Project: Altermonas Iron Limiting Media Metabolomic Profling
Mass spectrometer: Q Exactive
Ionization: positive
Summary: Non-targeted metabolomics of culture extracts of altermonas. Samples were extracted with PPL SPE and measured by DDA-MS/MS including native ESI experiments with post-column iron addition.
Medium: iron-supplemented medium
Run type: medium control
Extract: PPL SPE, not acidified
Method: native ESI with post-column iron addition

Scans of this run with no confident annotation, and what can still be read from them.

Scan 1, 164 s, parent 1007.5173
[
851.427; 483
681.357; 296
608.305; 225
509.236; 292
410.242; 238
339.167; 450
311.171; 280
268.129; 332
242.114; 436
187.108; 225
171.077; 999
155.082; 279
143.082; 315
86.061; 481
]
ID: Low-mass fragments fit 171.077 C7H11N2O3+, 155.082 C7H11N2O2+, 143.082 C6H11N2O2+, 86.061 C4H8NO+.

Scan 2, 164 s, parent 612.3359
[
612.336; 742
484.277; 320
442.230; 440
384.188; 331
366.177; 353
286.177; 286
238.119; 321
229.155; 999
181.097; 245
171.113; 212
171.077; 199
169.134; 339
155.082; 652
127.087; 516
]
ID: Likely formula C27H45N7O9 ([M+H]+, ion C27H46N7O9+). This scan alone may not settle the call. Confidence 0.87.
Peaks: 612.336 = precursor; 484.277 = C22H38N5O7+; 442.230 = C19H32N5O7+; 384.188 = C16H26N5O6+; 238.119 = C11H16N3O3+; 229.155 = C11H21N2O3+; 181.097 = C9H13N2O2+; 171.113 = C8H15N2O2+; 171.077 = C7H11N2O3+; 169.134 = C9H17N2O+; 155.082 = C7H11N2O2+; 127.087 = C6H11N2O+

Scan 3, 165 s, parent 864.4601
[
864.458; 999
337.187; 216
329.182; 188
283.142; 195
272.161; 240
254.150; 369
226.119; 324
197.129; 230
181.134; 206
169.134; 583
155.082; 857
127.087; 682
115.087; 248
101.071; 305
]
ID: Low-mass fragments fit 169.134 C9H17N2O+, 155.082 C7H11N2O2+, 127.087 C6H11N2O+, 115.087 C5H11N2O+, 101.071 C4H9N2O+.

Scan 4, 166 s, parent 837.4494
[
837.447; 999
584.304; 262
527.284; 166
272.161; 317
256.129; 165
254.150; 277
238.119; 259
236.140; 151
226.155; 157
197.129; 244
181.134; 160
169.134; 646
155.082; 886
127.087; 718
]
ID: Best ion formula, uncertain: C42H61N8O10+. Another ion of the same compound would help confirm this. Confidence 0.50.
Peaks: 837.447 = precursor; 584.304 = C25H42N7O9+; 272.161 = C12H22N3O4+; 256.129 = C11H18N3O4+; 254.150 = C12H20N3O3+; 238.119 = C11H16N3O3+; 236.140 = C12H18N3O2+; 226.155 = C11H20N3O2+; 197.129 = C10H17N2O2+; 181.134 = C10H17N2O+; 169.134 = C9H17N2O+; 155.082 = C7H11N2O2+; 127.087 = C6H11N2O+

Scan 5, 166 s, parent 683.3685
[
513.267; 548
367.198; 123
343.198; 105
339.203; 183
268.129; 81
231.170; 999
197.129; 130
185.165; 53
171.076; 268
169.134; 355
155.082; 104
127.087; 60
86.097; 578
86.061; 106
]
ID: Low-mass fragments fit 171.076 C7H11N2O3+, 169.134 C9H17N2O+, 155.082 C7H11N2O2+, 127.087 C6H11N2O+, 86.097 C5H12N+, 86.061 C4H8NO+.

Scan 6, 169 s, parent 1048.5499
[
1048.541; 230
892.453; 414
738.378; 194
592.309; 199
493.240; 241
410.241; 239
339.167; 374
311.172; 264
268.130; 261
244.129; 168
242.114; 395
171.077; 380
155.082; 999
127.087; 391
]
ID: Low-mass fragments fit 171.077 C7H11N2O3+, 155.082 C7H11N2O2+, 127.087 C6H11N2O+.

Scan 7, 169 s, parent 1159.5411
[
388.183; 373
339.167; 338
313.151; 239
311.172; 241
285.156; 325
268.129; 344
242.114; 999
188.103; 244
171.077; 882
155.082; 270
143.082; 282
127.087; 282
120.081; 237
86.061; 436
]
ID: Best ion formula, uncertain: C50H75N14O18+. Confidence 0.51.
Peaks: 268.129 = C12H18N3O4+; 242.114 = C10H16N3O4+; 188.103 = C7H14N3O3+; 171.077 = C7H11N2O3+; 155.082 = C7H11N2O2+; 143.082 = C6H11N2O2+; 127.087 = C6H11N2O+; 120.081 = C8H10N+; 86.061 = C4H8NO+

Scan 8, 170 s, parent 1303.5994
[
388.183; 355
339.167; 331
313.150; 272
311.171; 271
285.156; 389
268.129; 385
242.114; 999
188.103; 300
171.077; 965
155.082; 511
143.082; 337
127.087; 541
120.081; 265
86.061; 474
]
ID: Low-mass fragments fit 171.077 C7H11N2O3+, 155.082 C7H11N2O2+, 143.082 C6H11N2O2+, 127.087 C6H11N2O+, 120.081 C8H10N+, 86.061 C4H8NO+.
